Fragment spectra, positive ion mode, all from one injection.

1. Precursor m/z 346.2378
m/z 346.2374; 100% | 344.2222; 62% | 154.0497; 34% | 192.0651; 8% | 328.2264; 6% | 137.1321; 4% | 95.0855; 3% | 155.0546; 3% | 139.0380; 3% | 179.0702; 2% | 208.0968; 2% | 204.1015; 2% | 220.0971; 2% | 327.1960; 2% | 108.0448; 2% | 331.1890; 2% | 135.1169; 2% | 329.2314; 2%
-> Ion C21H32NO3+, likely [M+H]+ of C21H31NO3; structure open. RT 7.2 min.

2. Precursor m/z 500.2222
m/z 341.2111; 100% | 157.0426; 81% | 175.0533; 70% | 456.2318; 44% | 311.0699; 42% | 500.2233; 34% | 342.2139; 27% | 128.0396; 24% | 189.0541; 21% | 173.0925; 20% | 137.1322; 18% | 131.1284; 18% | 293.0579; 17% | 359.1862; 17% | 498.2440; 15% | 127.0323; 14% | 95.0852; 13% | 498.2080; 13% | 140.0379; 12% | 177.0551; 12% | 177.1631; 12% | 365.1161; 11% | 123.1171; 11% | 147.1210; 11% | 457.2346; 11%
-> Mass differences fit CO2 to 456.2318. Low-mass fragments fit 131.1284 C5H15N4+, 123.1171 C9H15+, 95.0852 C7H11+. No formula scored well. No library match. RT 7.2 min.

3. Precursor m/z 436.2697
m/z 436.2696; 100% [C24H38NO6+ precursor] | 418.2601; 12% [C24H36NO5+ (H2O lost)] | 342.2433; 7% [C22H32NO2+ (C2H6O4 lost)] | 386.2322; 5% [C23H32NO4+ (CH6O2 lost)] | 196.0605; 4% [C9H10NO4+] | 218.1181; 4% [C13H16NO2+] | 95.0856; 4% [C7H11+] | 204.1015; 4% [C12H14NO2+] | 434.2538; 4% | 404.2444; 3% [C23H34NO5+ (CH4O lost)] | 137.1331; 3% | 248.0927; 3% [C13H14NO4+ (C11H24O2 lost)] | 368.2215; 3% [C23H30NO3+ (CH8O3 lost)]
-> Ion C24H38NO6+, likely [M+H]+ of C24H37NO6; structure open. Confidence 0.79. RT 7.3 min.

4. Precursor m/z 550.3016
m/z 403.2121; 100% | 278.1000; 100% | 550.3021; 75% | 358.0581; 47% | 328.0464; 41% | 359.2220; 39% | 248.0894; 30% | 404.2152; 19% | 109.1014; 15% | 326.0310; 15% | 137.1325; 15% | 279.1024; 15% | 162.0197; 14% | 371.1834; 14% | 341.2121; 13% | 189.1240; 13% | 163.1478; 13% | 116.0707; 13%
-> Low-mass fragments fit 163.1478 C12H19+, 116.0707 C5H10NO2+, 109.1014 C8H13+. No formula scored well. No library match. RT 7.3 min.

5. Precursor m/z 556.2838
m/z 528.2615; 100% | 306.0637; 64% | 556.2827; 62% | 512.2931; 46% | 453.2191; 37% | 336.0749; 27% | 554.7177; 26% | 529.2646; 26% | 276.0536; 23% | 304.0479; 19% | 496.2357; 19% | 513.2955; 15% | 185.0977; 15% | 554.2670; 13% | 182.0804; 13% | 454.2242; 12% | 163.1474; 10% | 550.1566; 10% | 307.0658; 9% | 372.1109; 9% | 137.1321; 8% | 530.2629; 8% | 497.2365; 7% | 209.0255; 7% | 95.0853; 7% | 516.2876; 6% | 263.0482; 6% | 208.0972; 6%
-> Mass differences fit CO2 to 512.2931. Low-mass fragments fit 163.1474 C12H19+, 95.0853 C7H11+. No formula scored well. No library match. RT 7.4 min.

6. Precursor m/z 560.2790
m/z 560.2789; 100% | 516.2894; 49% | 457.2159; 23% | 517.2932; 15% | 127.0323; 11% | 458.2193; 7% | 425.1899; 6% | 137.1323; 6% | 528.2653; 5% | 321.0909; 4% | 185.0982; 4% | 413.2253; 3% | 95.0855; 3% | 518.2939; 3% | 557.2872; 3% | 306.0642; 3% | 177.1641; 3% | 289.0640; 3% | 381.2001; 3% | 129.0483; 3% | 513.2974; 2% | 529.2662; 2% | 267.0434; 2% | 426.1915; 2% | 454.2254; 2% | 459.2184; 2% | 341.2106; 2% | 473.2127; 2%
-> Mass differences fit CO2 to 516.2894. Low-mass fragments fit 95.0855 C7H11+. No formula scored well. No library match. RT 7.4 min.

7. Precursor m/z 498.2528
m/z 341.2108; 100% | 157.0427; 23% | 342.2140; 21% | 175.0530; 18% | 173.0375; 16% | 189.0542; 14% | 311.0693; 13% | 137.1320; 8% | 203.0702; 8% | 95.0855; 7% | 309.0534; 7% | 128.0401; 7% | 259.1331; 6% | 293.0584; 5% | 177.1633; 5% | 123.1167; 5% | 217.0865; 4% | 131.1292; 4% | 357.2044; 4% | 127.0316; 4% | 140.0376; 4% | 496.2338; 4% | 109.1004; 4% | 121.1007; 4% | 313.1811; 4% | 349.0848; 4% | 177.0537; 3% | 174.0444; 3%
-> Low-mass fragments fit 95.0855 C7H11+. No formula scored well. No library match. RT 7.5 min.

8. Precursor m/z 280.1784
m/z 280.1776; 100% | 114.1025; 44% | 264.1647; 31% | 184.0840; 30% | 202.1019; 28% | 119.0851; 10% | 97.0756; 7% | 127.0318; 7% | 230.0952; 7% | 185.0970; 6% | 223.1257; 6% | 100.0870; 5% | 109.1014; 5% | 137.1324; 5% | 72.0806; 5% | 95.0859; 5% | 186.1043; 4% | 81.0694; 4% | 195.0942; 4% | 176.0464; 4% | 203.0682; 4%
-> Low-mass fragments fit 119.0851 C9H11+, 109.1014 C8H13+, 97.0756 C5H9N2+, 95.0859 C7H11+, 81.0694 C6H9+, 72.0806 C4H10N+. No formula scored well. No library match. RT 7.5 min.

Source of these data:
Sample origin: Ircinia (sponge)
Preparation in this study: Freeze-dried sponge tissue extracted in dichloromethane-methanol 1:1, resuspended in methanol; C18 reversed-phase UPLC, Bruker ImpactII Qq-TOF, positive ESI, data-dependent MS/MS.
Extract: dichloromethane-methanol (1:1)
Material: frozen sponge tissue
Setting: Solomon Islands
Method: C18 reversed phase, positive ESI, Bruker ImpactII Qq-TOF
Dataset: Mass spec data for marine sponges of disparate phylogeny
